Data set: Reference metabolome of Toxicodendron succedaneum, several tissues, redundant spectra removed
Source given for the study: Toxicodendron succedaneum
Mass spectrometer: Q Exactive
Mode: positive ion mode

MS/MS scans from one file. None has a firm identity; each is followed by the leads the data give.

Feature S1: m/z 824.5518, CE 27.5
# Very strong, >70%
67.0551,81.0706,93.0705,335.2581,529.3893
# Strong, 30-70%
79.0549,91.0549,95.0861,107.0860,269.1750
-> Small ions: 107.0860 C8H11+, 95.0861 C7H11+, 93.0705 C7H9+, 91.0549 C7H7+. Often a marker: 91.0549 (benzyl or tropylium); isomers are possible.

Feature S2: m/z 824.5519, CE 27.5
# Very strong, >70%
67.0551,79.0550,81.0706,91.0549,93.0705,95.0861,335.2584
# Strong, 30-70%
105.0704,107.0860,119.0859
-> Small ions: 119.0859 C9H11+, 107.0860 C8H11+, 105.0704 C8H9+, 95.0861 C7H11+, 93.0705 C7H9+, 91.0549 C7H7+. Often a marker: 91.0549 (benzyl or tropylium); isomers are possible.

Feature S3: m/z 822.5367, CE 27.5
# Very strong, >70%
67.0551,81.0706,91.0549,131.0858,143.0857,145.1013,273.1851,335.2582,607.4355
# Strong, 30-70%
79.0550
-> Small ions: 145.1013 C11H13+, 143.0857 C11H11+, 131.0858 C10H11+, 91.0549 C7H7+. Often a marker: 91.0549 (benzyl or tropylium); isomers are possible.

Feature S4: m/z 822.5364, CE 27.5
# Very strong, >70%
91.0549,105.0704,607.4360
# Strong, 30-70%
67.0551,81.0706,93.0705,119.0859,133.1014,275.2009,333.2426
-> Small ions: 133.1014 C10H13+, 119.0859 C9H11+, 105.0704 C8H9+, 93.0705 C7H9+, 91.0549 C7H7+. Often a marker: 91.0549 (benzyl or tropylium); isomers are possible.

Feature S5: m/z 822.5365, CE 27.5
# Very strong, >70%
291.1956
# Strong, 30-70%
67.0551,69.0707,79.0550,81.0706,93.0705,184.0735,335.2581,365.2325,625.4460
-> Small ions: 93.0705 C7H9+.

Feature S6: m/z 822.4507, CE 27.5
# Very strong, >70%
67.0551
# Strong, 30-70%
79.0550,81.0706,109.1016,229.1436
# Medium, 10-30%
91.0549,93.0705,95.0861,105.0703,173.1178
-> Small ions: 173.1178 C9H17O3+, 109.1016 C8H13+, 105.0703 C8H9+, 95.0861 C7H11+, 93.0705 C7H9+, 91.0549 C7H7+. Often a marker: 91.0549 (benzyl or tropylium); isomers are possible.

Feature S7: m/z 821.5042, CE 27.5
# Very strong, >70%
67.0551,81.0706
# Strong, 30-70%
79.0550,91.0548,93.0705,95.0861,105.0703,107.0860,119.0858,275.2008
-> Small ions: 119.0858 C9H11+, 107.0860 C8H11+, 105.0703 C8H9+, 95.0861 C7H11+, 93.0705 C7H9+, 91.0548 C7H7+. Often a marker: 91.0548 (benzyl or tropylium); isomers are possible.

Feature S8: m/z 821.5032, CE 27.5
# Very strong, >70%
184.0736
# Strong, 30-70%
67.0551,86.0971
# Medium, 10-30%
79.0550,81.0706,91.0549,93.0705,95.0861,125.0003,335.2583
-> Small ions: 95.0861 C7H11+, 93.0705 C7H9+, 91.0549 C7H7+, 86.0971 C5H12N+. Often a marker: 91.0549 (benzyl or tropylium); isomers are possible.

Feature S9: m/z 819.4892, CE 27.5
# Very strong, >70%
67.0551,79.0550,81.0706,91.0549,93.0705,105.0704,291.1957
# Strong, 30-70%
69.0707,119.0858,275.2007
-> Small ions: 119.0858 C9H11+, 105.0704 C8H9+, 93.0705 C7H9+, 91.0549 C7H7+. Often a marker: 91.0549 (benzyl or tropylium); isomers are possible.

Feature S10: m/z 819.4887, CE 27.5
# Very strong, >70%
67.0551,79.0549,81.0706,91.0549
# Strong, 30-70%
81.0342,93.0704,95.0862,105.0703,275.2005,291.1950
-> Small ions: 105.0703 C8H9+, 95.0862 C7H11+, 93.0704 C7H9+, 91.0549 C7H7+. Often a marker: 91.0549 (benzyl or tropylium); isomers are possible.

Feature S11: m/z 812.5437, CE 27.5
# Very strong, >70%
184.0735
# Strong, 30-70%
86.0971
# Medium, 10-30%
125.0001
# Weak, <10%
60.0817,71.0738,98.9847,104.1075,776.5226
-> Likely formula C44H78NO10P ([M+H]+, ion C44H79NO10P+).
Peak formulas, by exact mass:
- 60.0817: C3H10N+
- 86.0971: C5H12N+
- 98.9847: H4O4P+
- 125.0001: C2H6O4P+
- 184.0735: C5H15NO4P+
- 776.5226: C44H75NO8P+

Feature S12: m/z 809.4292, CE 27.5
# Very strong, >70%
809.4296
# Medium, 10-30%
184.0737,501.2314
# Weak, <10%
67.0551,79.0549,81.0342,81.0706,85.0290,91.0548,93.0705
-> Small ions: 93.0705 C7H9+, 91.0548 C7H7+, 85.0290 C4H5O2+, 81.0342 C5H5O+. Often a marker: 91.0548 (benzyl or tropylium); isomers are possible.

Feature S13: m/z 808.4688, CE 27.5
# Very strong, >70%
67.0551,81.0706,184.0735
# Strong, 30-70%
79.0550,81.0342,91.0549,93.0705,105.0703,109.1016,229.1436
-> Small ions: 109.1016 C8H13+, 105.0703 C8H9+, 93.0705 C7H9+, 91.0549 C7H7+. Often a marker: 91.0549 (benzyl or tropylium); isomers are possible.

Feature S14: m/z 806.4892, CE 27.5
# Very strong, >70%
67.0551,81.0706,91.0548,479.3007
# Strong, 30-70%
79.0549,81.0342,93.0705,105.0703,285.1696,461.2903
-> Small ions: 105.0703 C8H9+, 93.0705 C7H9+, 91.0548 C7H7+. Often a marker: 91.0548 (benzyl or tropylium); isomers are possible.

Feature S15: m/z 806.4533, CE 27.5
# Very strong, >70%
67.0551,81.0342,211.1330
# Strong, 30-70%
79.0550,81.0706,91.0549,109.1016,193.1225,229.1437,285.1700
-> Ion formula probably C39H68NO16+.
Peak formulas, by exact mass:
- 67.0551: C5H7+
- 79.0550: C6H7+
- 81.0342: C5H5O+
- 81.0706: C6H9+
- 91.0549: C7H7+
- 109.1016: C8H13+
- 193.1225: C12H17O2+
- 211.1330: C12H19O3+
- 229.1437: C12H21O4+
- 285.1700: C15H25O5+

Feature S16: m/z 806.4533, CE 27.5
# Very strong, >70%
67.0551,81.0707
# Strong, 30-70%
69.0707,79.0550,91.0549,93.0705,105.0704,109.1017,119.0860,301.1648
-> Ion formula probably C39H68NO16+.
Peak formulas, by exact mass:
- 67.0551: C5H7+
- 69.0707: C5H9+
- 79.0550: C6H7+
- 81.0707: C6H9+
- 91.0549: C7H7+
- 93.0705: C7H9+
- 105.0704: C8H9+
- 109.1017: C8H13+
- 119.0860: C9H11+
- 301.1648: C15H25O6+

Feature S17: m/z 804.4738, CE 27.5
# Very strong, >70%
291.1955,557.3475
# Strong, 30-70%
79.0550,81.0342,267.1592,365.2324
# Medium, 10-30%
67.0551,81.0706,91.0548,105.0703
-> Small ions: 105.0703 C8H9+, 91.0548 C7H7+. Often a marker: 91.0548 (benzyl or tropylium); isomers are possible.

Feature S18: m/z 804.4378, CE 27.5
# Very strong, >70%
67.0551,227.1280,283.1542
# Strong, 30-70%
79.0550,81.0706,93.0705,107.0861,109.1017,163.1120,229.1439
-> Ion formula probably C39H66NO16+.
Peak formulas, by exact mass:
- 67.0551: C5H7+
- 79.0550: C6H7+
- 81.0706: C6H9+
- 93.0705: C7H9+
- 107.0861: C8H11+
- 109.1017: C8H13+
- 163.1120: C11H15O+
- 227.1280: C12H19O4+
- 229.1439: C12H21O4+
- 283.1542: C15H23O5+

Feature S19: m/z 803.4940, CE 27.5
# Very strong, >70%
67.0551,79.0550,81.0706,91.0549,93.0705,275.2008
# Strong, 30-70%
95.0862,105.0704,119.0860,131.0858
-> Small ions: 131.0858 C10H11+, 119.0860 C9H11+, 105.0704 C8H9+, 95.0862 C7H11+, 93.0705 C7H9+.

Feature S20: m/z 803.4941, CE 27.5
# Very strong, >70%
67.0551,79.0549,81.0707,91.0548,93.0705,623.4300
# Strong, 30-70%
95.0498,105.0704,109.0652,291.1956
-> Neutral losses: C6H12O6 to 623.4300. Small ions: 109.0652 C7H9O+, 105.0704 C8H9+, 95.0498 C6H7O+, 93.0705 C7H9+, 91.0548 C7H7+. Often a marker: 91.0548 (benzyl or tropylium); isomers are possible.

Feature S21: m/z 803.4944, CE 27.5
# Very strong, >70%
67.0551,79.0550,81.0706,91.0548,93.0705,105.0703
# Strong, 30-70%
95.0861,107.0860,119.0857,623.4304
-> Neutral losses: C6H12O6 to 623.4304. Small ions: 119.0857 C9H11+, 107.0860 C8H11+, 105.0703 C8H9+, 95.0861 C7H11+, 93.0705 C7H9+, 91.0548 C7H7+. Often a marker: 91.0548 (benzyl or tropylium); isomers are possible.

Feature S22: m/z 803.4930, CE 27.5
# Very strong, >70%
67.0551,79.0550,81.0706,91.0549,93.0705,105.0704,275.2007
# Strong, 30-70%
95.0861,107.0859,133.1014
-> Small ions: 133.1014 C10H13+, 107.0859 C8H11+, 105.0704 C8H9+, 95.0861 C7H11+, 93.0705 C7H9+, 91.0549 C7H7+. Often a marker: 91.0549 (benzyl or tropylium); isomers are possible.

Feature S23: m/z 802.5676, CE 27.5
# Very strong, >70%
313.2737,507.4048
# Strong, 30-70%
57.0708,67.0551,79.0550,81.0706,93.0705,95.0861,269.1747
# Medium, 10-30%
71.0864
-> Small ions: 95.0861 C7H11+, 93.0705 C7H9+.

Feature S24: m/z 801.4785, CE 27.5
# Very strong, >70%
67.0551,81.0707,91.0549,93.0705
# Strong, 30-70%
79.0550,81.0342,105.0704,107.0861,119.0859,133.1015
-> Small ions: 133.1015 C10H13+, 119.0859 C9H11+, 107.0861 C8H11+, 105.0704 C8H9+, 93.0705 C7H9+.

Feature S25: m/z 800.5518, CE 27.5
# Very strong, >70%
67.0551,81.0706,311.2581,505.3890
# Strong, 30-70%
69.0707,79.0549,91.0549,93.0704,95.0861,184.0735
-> Small ions: 95.0861 C7H11+, 93.0704 C7H9+, 91.0549 C7H7+. Often a marker: 91.0549 (benzyl or tropylium); isomers are possible.

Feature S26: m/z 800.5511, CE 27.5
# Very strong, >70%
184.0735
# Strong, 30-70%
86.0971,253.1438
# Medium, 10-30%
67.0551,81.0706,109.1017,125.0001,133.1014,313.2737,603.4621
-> Small ions: 133.1014 C10H13+, 109.1017 C8H13+, 86.0971 C5H12N+.

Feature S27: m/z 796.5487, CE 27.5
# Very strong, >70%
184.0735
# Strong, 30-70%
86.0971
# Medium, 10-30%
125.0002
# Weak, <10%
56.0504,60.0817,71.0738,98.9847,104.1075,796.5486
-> Likely formula C44H78NO9P ([M+H]+, ion C44H79NO9P+).
Peak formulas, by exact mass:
- 60.0817: C3H10N+
- 86.0971: C5H12N+
- 98.9847: H4O4P+
- 125.0002: C2H6O4P+
- 184.0735: C5H15NO4P+
- 796.5486: C44H79NO9P+ precursor

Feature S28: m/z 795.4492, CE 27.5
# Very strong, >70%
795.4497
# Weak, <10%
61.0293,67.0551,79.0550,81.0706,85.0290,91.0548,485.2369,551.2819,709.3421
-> Small ions: 91.0548 C7H7+, 85.0290 C4H5O2+. Often a marker: 91.0548 (benzyl or tropylium); isomers are possible.

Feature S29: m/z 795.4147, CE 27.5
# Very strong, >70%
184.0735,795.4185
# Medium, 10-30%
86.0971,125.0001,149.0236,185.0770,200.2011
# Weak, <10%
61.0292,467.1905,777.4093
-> Small ions: 86.0971 C5H12N+.

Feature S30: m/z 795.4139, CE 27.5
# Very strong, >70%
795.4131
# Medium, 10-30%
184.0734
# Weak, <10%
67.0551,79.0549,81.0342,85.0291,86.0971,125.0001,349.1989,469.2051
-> Small ions: 86.0971 C5H12N+, 81.0342 C5H5O+.

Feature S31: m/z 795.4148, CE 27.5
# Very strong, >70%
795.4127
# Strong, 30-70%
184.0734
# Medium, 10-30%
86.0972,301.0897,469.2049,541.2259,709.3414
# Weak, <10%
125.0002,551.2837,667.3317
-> Unknown.

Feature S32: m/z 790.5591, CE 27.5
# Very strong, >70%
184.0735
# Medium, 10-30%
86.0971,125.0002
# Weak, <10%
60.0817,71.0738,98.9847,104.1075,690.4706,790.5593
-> Tentatively the lipid PC 34:2;O2 (C42H80NO10P, [M+H]+).
Peak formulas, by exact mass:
- 60.0817: C3H10N+
- 86.0971: C5H12N+
- 125.0002: C2H6O4P+
- 184.0735: C5H15NO4P+
- 790.5593: C42H81NO10P+ precursor

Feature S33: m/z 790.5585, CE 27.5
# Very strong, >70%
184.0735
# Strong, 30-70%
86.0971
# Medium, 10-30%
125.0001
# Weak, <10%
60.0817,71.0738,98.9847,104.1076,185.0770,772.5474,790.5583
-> Tentatively the lipid PC 34:2;O2 (C42H80NO10P, [M+H]+).
Peak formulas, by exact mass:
- 60.0817: C3H10N+
- 86.0971: C5H12N+
- 98.9847: H4O4P+
- 125.0001: C2H6O4P+
- 184.0735: C5H15NO4P+
- 790.5583: C42H81NO10P+ precursor

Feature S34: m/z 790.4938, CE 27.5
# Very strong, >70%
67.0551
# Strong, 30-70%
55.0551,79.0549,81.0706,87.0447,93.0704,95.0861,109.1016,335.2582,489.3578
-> Small ions: 109.1016 C8H13+, 95.0861 C7H11+, 93.0704 C7H9+, 87.0447 C4H7O2+.
